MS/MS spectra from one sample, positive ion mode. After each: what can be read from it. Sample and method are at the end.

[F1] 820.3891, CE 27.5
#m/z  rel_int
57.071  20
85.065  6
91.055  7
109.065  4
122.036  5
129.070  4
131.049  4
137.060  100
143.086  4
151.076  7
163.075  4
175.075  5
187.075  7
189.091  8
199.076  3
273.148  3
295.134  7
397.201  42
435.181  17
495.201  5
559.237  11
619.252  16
Low-mass fragments fit 151.076 C9H11O2+, 91.055 C7H7+, 85.065 C5H9O+.

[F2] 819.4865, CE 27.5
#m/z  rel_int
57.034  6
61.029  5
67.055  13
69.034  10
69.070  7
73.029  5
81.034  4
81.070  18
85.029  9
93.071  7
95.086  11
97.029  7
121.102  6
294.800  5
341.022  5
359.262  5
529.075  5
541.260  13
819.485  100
Low-mass fragments fit 121.102 C9H13+, 95.086 C7H11+, 85.029 C4H5O2+, 81.070 C6H9+, 69.070 C5H9+, 69.034 C4H5O+.

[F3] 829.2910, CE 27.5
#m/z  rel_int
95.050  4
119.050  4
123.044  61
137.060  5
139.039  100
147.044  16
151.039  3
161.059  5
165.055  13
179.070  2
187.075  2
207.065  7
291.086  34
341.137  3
Low-mass fragments fit 139.039 C7H7O3+, 123.044 C7H7O2+.

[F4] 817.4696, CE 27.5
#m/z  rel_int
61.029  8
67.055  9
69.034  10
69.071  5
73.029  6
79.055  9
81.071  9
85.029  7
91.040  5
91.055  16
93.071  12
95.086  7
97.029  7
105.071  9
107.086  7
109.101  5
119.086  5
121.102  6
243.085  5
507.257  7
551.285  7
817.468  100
Low-mass fragments fit 119.086 C9H11+, 109.101 C8H13+, 107.086 C8H11+, 105.071 C8H9+, 95.086 C7H11+, 79.055 C6H7+.

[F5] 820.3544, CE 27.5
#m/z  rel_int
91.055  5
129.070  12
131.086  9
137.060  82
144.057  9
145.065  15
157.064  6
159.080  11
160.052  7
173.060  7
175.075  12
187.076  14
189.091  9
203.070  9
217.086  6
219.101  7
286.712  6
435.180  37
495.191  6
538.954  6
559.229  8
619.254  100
Low-mass fragments fit 131.086 C10H11+, 129.070 C10H9+, 91.055 C7H7+.

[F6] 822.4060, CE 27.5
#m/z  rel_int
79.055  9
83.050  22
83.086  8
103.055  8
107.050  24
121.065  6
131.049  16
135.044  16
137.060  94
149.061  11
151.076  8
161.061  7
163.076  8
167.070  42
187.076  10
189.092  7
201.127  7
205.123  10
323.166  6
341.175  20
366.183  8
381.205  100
Low-mass fragments fit 121.065 C8H9O+, 107.050 C7H7O+, 103.055 C8H7+, 83.050 C5H7O+.

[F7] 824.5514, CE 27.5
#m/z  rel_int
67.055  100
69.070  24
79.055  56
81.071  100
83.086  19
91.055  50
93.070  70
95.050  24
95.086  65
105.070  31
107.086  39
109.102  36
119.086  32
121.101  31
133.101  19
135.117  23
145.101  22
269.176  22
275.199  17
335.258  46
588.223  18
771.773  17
Low-mass fragments fit 145.101 C11H13+, 135.117 C10H15+, 133.101 C10H13+, 121.101 C9H13+, 119.086 C9H11+, 109.102 C8H13+, 107.086 C8H11+, 105.070 C8H9+, 95.086 C7H11+, 95.050 C6H7O+, 93.070 C7H9+, 91.055 C7H7+, 83.086 C6H11+, 69.070 C5H9+. Possible markers: 91.055 (benzyl or tropylium).

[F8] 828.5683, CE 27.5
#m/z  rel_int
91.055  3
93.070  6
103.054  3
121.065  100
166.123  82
Low-mass fragments fit 166.123 C10H16NO+, 121.065 C8H9O+, 93.070 C7H9+.

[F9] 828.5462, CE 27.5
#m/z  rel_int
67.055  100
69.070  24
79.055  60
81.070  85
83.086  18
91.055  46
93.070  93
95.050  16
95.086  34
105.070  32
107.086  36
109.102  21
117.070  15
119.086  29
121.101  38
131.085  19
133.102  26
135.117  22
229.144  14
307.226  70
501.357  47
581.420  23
Low-mass fragments fit 135.117 C10H15+, 133.102 C10H13+, 131.085 C10H11+, 121.101 C9H13+, 119.086 C9H11+, 117.070 C9H9+, 109.102 C8H13+, 107.086 C8H11+, 105.070 C8H9+, 95.086 C7H11+, 95.050 C6H7O+, 93.070 C7H9+, 91.055 C7H7+, 83.086 C6H11+, 81.070 C6H9+, 79.055 C6H7+, 69.070 C5H9+. Possible markers: 91.055 (benzyl or tropylium).

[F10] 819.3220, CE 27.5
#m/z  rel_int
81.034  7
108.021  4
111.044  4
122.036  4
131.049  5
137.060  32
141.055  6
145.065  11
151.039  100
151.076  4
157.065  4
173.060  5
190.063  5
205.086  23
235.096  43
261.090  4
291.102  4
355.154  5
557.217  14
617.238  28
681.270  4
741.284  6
Low-mass fragments fit 141.055 C7H9O3+, 81.034 C5H5O+.

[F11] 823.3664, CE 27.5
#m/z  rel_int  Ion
137.060  14  C8H9O2+
223.802  9
252.730  9
270.087  11  C14H15NaO4+•
302.059  10
400.958  11
410.131  16  C30H18O2+•
823.366  100  precursor
Best ion formula, uncertain: C46H56NaO12+. Estimated probability 0.52.

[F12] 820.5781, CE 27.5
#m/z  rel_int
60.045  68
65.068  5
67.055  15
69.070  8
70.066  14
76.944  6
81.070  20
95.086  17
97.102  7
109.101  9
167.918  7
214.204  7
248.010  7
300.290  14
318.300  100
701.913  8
Low-mass fragments fit 109.101 C8H13+, 95.086 C7H11+, 81.070 C6H9+, 69.070 C5H9+, 67.055 C5H7+.

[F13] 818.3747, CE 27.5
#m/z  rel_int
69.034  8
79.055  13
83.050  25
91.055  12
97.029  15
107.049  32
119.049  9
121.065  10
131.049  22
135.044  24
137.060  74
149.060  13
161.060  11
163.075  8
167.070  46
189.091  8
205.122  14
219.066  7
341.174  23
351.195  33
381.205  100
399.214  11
Low-mass fragments fit 121.065 C8H9O+, 107.049 C7H7O+, 97.029 C5H5O2+, 91.055 C7H7+, 83.050 C5H7O+, 79.055 C6H7+.

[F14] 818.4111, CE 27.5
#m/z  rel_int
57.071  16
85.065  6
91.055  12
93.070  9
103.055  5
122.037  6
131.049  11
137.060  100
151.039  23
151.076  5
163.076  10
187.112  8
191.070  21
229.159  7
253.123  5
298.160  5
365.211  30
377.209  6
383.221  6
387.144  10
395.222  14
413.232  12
Low-mass fragments fit 93.070 C7H9+, 85.065 C5H9O+.

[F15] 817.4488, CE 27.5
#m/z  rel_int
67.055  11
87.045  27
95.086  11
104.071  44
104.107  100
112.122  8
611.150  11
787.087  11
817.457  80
Low-mass fragments fit 104.107 C5H14NO+, 104.071 C4H10NO2+, 95.086 C7H11+, 67.055 C5H7+. Possible markers: 104.107 (choline).

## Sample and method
Source given for the study: Ginkgo biloba
Acquired on: Q Exactive
Data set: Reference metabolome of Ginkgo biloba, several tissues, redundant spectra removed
